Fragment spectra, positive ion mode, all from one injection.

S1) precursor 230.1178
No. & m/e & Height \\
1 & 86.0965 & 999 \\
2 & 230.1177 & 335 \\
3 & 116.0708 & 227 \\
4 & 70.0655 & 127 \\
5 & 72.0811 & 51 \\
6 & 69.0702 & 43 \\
Peaks explained: 116.0708 C5H10NO2+, 72.0811 C4H10N+, 70.0655 C4H8N+, 69.0702 C5H9+. C14H16NO2+; most likely C14H15NO2 as [M+H]+. No structure assigned. Elutes at 46 s.

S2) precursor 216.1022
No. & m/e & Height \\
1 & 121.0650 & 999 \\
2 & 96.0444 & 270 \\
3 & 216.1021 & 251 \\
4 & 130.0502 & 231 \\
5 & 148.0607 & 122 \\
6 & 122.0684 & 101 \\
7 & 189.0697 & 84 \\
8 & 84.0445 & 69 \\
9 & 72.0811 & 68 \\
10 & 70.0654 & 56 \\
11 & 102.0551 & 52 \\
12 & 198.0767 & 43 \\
Peaks explained: 121.0650 C8H9O+, 96.0444 C5H6NO+. Ion formula probably C13H14NO2+. Elutes at 46 s.

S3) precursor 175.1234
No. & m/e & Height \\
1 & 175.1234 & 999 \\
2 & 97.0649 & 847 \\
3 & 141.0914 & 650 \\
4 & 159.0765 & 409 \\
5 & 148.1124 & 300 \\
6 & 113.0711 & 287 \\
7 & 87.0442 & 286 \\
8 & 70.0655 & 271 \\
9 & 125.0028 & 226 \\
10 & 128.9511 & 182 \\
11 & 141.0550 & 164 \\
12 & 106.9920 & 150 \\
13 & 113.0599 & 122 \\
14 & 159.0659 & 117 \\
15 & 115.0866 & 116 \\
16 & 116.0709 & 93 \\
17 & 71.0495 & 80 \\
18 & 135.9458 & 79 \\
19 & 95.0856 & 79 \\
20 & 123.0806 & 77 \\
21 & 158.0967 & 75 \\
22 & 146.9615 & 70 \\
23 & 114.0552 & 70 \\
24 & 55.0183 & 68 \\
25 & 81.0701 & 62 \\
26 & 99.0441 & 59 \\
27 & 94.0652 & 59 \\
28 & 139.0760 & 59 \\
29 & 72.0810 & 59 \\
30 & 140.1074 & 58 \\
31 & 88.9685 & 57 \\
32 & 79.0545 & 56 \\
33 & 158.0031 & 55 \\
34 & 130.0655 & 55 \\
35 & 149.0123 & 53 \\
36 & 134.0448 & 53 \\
Losses from the precursor: HCN to 148.1124. Fragments: 148.1124 C10H14N+, 95.0856 C7H11+, 70.0655 C4H8N+. Ion formula probably C11H15N2+. Much of the strong signal is not assigned to this ion. Elutes at 47 s.

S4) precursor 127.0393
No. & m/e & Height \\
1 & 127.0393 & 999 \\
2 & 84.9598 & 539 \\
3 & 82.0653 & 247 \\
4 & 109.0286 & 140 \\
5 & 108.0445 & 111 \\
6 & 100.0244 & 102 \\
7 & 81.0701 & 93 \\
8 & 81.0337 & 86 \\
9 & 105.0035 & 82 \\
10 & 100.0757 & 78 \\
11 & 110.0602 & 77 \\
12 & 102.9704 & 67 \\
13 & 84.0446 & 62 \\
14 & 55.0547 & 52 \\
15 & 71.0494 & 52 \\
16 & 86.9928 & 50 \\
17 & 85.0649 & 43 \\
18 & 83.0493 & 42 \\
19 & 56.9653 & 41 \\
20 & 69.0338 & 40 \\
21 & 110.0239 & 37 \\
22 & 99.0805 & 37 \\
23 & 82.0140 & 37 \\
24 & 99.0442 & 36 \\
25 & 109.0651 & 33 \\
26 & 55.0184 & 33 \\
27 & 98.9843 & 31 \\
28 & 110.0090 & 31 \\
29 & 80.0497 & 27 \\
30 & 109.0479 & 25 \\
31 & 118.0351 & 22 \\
Losses from the precursor: H2O to 109.0286, CH2O2 to 81.0337. Ion formula probably C6H7O3+. A better scan would help confirm this. Elutes at 48 s.

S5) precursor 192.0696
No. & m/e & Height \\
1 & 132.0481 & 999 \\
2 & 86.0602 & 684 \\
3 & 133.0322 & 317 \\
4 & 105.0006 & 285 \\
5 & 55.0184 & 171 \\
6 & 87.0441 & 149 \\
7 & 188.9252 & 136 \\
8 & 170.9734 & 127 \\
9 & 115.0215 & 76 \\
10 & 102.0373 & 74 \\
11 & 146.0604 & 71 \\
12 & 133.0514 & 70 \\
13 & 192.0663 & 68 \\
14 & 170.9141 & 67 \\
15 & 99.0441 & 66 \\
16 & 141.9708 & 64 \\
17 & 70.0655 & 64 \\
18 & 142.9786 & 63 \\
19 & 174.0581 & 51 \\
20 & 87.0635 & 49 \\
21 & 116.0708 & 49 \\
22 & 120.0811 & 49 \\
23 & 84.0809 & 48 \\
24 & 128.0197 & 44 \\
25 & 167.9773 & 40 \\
Losses from the precursor: C2H4O2 to 132.0481. Fragments: 133.0322 C5H9O2S+, 132.0481 C5H10NOS+, 86.0602 C4H8NO+. Likely 3-(2-acetamidoethylsulfanyl)propanoic acid, CC(=O)NCCSCCC(=O)O (C7H13NO3S, [M+H]+). Elutes at 49 s.
Structure candidates for C7H13NO3S [M+H]+, most likely first: 3-(2-acetamidoethylsulfanyl)propanoic acid, CC(=O)NCCSCCC(=O)O 71% | something else 29%

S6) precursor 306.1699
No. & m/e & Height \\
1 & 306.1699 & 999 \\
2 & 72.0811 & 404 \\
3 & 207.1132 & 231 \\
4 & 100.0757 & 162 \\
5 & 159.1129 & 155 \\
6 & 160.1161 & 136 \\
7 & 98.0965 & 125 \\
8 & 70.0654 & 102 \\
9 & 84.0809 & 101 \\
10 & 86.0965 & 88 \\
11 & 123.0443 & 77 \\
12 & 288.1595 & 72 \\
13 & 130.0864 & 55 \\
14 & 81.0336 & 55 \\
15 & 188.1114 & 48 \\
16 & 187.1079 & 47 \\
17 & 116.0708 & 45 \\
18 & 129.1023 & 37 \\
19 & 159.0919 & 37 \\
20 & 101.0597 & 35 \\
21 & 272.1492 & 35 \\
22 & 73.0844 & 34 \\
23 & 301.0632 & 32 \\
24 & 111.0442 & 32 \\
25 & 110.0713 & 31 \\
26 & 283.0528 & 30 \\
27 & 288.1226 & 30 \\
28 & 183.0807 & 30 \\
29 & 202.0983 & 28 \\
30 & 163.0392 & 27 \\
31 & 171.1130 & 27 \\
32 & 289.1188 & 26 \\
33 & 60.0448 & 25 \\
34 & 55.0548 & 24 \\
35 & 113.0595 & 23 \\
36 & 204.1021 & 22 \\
Losses from the precursor: H2O to 288.1595. Ion formula probably C17H24NO4+. Elutes at 49 s.

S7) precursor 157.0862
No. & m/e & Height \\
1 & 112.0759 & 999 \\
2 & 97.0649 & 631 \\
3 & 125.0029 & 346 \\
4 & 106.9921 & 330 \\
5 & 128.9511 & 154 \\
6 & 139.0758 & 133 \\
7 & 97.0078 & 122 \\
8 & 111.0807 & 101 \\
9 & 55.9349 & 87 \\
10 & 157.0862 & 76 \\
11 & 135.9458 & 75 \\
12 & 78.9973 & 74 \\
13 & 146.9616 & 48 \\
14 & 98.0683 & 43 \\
Losses from the precursor: H2O to 139.0758, CH2O2 to 111.0807, C2H4O2 to 97.0649. Main product ions: 139.0758 C8H11O2+, 111.0807 C7H11O+, 97.0649 C6H9O+. C8H13O3+; most likely C8H12O3 as [M+H]+. No structure assigned. Much of the strong signal is not assigned to this ion. Elutes at 50 s.

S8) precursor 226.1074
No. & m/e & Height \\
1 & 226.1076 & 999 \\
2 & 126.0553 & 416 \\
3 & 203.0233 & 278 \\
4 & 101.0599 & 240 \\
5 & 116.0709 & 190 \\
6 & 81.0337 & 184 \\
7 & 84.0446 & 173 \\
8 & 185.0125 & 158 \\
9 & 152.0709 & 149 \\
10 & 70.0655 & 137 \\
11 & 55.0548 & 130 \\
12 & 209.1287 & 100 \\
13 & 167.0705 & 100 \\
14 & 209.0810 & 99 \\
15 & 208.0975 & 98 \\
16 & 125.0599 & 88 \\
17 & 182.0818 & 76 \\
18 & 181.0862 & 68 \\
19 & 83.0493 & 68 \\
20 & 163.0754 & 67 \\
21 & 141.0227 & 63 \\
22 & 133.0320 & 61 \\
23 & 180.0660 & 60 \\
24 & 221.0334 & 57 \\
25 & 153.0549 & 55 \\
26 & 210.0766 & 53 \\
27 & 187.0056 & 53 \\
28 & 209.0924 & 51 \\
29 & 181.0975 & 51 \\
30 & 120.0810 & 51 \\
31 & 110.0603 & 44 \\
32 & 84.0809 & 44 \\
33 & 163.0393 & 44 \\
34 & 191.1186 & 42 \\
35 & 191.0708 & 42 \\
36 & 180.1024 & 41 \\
Losses from the precursor: NH3 to 209.0810, H2O to 208.0975, CH3NO to 181.0862, C2H6O to 180.0660. Fragments: 152.0709 C8H10NO2+, 126.0553 C6H8NO2+, 116.0709 C5H10NO2+, 101.0599 C5H9O2+, 84.0446 C4H6NO+, 81.0337 C5H5O+. C11H16NO4+; most likely C11H15NO4 as [M+H]+. No structure assigned. Elutes at 50 s.

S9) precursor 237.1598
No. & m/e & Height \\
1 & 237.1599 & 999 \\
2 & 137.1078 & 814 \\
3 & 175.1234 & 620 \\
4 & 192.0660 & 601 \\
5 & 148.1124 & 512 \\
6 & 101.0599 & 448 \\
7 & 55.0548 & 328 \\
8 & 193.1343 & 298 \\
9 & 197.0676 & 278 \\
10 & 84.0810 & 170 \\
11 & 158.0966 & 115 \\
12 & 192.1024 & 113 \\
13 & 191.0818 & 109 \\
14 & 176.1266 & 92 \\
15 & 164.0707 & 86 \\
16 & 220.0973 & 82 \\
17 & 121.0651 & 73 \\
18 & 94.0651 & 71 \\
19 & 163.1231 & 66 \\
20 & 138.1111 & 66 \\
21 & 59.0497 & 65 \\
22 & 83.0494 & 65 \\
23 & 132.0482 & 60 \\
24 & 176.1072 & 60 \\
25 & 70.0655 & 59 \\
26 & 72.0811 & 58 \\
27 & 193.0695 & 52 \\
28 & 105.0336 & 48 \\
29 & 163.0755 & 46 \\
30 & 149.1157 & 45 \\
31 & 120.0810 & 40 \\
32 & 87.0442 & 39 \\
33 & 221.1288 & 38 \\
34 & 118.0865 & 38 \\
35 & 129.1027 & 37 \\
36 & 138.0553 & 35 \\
Losses from the precursor: C2H7N to 192.1024. Peaks explained: 175.1234 C11H15N2+, 148.1124 C10H14N+, 137.1078 C8H13N2+, 101.0599 C5H9O2+. Ion formula probably C13H21N2O2+. Elutes at 50 s.

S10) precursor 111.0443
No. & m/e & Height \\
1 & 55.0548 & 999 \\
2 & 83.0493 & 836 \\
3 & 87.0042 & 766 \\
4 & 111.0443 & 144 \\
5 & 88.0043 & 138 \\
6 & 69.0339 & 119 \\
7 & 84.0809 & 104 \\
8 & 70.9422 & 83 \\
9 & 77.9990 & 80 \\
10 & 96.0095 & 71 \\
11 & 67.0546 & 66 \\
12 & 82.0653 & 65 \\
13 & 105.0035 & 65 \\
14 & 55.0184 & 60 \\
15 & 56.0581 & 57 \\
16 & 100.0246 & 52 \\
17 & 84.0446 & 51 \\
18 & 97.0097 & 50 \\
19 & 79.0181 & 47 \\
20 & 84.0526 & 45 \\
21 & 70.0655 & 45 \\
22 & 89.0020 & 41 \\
Losses from the precursor: CO to 83.0493, C2H2O to 69.0339. Small ions: 83.0493 C5H7O+, 69.0339 C4H5O+, 55.0548 C4H7+. Formula: undetermined. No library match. Elutes at 50 s.

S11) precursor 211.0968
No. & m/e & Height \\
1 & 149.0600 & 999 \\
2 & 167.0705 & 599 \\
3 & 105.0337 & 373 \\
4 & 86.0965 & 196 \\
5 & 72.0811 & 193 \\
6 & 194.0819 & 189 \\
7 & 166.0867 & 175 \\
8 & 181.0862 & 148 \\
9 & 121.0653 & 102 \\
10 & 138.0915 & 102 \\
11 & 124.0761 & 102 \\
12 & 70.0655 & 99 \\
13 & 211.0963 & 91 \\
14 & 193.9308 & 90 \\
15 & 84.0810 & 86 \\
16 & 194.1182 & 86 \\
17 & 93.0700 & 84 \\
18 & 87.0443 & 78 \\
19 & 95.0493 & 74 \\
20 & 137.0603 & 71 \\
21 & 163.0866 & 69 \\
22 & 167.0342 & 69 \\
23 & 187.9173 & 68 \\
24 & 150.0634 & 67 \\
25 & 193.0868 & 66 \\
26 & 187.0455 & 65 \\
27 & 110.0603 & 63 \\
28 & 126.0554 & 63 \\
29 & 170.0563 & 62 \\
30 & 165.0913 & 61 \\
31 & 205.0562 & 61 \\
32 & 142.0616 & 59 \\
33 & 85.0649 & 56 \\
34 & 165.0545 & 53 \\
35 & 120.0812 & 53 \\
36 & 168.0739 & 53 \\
Losses from the precursor: CH2O to 181.0862. Small ions: 166.0867 C9H12NO2+, 121.0653 C8H9O+, 72.0811 C4H10N+. Formula: undetermined. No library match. Elutes at 51 s.

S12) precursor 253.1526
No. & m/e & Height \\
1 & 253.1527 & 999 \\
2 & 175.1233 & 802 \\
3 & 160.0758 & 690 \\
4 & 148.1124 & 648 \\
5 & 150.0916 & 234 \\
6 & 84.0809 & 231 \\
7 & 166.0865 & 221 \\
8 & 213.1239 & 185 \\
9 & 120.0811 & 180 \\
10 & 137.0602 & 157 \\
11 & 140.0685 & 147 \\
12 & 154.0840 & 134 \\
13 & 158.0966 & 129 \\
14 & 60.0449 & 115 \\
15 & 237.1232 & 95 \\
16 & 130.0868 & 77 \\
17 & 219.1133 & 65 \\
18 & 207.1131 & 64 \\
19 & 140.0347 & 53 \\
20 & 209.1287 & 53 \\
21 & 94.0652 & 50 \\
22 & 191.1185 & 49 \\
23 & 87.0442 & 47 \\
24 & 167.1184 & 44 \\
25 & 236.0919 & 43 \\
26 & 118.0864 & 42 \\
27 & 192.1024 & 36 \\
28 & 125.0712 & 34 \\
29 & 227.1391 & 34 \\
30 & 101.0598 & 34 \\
C11H22N2NaO3+; most likely C11H22N2O3 as [M+Na]+. No structure assigned. A better scan would help confirm this. Elutes at 51 s.

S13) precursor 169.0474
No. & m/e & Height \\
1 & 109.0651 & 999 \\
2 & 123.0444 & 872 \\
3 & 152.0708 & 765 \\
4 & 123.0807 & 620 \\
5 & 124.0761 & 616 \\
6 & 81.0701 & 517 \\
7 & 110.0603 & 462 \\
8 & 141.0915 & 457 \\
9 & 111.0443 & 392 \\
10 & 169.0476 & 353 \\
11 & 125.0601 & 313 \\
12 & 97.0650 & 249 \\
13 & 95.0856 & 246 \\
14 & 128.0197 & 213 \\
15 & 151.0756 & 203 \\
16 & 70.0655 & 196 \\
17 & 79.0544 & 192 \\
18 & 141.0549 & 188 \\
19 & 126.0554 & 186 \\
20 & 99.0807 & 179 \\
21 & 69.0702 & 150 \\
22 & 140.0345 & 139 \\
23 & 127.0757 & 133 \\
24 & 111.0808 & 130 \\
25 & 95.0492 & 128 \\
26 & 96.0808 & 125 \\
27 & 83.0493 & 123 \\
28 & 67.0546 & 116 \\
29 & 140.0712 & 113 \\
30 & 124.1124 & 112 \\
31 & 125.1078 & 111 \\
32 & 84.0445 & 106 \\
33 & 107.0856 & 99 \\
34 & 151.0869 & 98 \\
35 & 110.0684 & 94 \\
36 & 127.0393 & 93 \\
Small ions: 140.0345 C6H6NO3+, 97.0650 C6H9O+, 69.0702 C5H9+. Formula: undetermined. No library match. Elutes at 51 s.

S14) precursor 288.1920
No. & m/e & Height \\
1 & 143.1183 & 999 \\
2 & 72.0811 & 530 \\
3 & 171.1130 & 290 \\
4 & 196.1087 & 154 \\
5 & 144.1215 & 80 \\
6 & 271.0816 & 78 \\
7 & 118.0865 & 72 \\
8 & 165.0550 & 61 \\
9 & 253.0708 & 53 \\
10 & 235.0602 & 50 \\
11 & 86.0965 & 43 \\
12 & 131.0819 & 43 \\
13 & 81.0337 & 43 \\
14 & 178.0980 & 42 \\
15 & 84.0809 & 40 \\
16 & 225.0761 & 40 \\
Tentatively Ala-Val-Val, CC(N)C(=O)NC(C(=O)NC(C(=O)O)C(C)C)C(C)C or a related isomer (C13H25N3O4, [M+H]+). Elutes at 52 s.
Structure candidates for C13H25N3O4 [M+H]+, most likely first: Ala-Val-Val, CC(N)C(=O)NC(C(=O)NC(C(=O)O)C(C)C)C(C)C 61% | something else 39%

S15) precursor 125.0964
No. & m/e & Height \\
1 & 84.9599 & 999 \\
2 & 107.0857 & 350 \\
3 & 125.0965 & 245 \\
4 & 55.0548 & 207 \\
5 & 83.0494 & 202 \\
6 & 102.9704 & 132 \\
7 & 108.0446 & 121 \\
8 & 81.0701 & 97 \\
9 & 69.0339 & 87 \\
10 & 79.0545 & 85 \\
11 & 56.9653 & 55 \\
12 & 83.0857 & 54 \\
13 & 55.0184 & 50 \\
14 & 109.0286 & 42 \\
Losses from the precursor: H2O to 107.0857, C3H6 to 83.0494. Peaks explained: 107.0857 C8H11+, 83.0494 C5H7O+, 81.0701 C6H9+, 55.0548 C4H7+. C8H13O+; most likely C8H12O as [M+H]+. No structure assigned. Much of the strong signal is not assigned to this ion. Elutes at 53 s.

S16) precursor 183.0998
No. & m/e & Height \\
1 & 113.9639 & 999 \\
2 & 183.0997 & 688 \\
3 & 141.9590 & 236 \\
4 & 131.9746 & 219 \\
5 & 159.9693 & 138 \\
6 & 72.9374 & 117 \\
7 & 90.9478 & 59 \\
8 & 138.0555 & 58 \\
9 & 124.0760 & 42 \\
Reads as inorganic or metal-containing ion. Elutes at 53 s.
